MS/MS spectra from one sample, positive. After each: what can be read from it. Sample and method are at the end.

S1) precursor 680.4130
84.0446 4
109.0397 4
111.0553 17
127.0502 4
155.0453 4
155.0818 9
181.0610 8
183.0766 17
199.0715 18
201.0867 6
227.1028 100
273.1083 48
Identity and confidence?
Ranked ion formulas (unconfirmed): C35H58N3O10+ 0.57. Under C35H58N3O10+: peaks explained: 273.1083 C11H17N2O6+, 227.1028 C10H15N2O4+, 201.0867 C8H13N2O4+, 199.0715 C8H11N2O4+, 183.0766 C8H11N2O3+, 181.0610 C8H9N2O3+, 155.0818 C7H11N2O2+, 155.0453 C6H7N2O3+, 111.0553 C5H7N2O+, 109.0397 C5H5N2O+, 84.0446 C4H6NO+. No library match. Retention 263 s.

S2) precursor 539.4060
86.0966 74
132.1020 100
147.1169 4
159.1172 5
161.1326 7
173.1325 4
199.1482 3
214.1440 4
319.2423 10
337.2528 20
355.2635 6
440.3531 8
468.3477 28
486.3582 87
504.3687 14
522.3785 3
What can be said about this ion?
[M+NH4]+ of C30H51NO6; probably Leucocholic acid, CC(C)CC(NC(=O)CCC(C)C1CCC2C3C(O)CC4CC(O)CCC4(C)C3CC(O)C12C)C(=O)O or a near isomer. Class: Steroids and steroid derivatives. Retention 272 s.
Fragment ions: 86.0966 C5H12N+ | 132.1020 C6H14NO2+ | 159.1172 C12H15+ | 161.1326 C12H17+ | 214.1440 C11H20NO3+ | 440.3531 C29H46NO2+ | 468.3477 C30H46NO3+ | 486.3582 C30H48NO4+ | 504.3687 C30H50NO5+
Candidates for C30H51NO6 [M+NH4]+, with the chance of each: Leucocholic acid, CC(C)CC(NC(=O)CCC(C)C1CCC2C3C(O)CC4CC(O)CCC4(C)C3CC(O)C12C)C(=O)O 0.80 | not listed 0.20

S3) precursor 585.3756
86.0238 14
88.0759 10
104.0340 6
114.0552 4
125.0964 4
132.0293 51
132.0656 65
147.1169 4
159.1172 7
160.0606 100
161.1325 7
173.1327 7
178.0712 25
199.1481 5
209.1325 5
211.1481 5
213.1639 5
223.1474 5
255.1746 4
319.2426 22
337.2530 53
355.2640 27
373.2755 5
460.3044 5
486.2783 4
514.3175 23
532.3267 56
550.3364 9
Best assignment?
C30H53N2O9+; most likely C30H49NO9 as [M+NH4]+. No structure assigned. Class: Steroids and steroid derivatives. Retention 278 s.
Fragment ions: 86.0238 C3H4NO2+ | 88.0759 C4H10NO+ | 104.0340 C3H6NO3+ | 125.0964 C8H13O+ | 132.0293 C4H6NO4+ | 132.0656 C5H10NO3+ | 147.1169 C11H15+ | 159.1172 C12H15+ | 160.0606 C6H10NO4+ | 161.1325 C12H17+ | 173.1327 C13H17+ | 178.0712 C6H12NO5+ | 199.1481 C15H19+ | 209.1325 C16H17+ | 211.1481 C16H19+ | 213.1639 C16H21+ | 223.1474 C17H19+ | 255.1746 C18H23O+ | 319.2426 C24H31+ | 514.3175 C30H44NO6+ | 532.3267 C30H46NO7+ | 550.3364 C30H48NO8+

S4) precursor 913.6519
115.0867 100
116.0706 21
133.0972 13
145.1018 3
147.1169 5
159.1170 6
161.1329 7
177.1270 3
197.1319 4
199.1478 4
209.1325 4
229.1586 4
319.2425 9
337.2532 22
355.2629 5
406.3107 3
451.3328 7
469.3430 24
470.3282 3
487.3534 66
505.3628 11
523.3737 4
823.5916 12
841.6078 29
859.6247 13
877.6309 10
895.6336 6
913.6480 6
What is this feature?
Fragments with one fitting formula: 161.1329 C12H17+, 159.1170 C12H15+, 133.0972 C5H13N2O2+, 116.0706 C5H10NO2+, 115.0867 C5H11N2O+. Formula: undetermined. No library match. Retention 289 s.

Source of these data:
MS platform: Q Exactive
Run type: standard
Material: synthetic conjugated bile acid mixture (bile acids CA, CDCA, DCA, HDCA, UDCA, aMCA, bMCA, gMCA with amino acids)
Method: Q Exactive, positive mode LC-MS/MS
Data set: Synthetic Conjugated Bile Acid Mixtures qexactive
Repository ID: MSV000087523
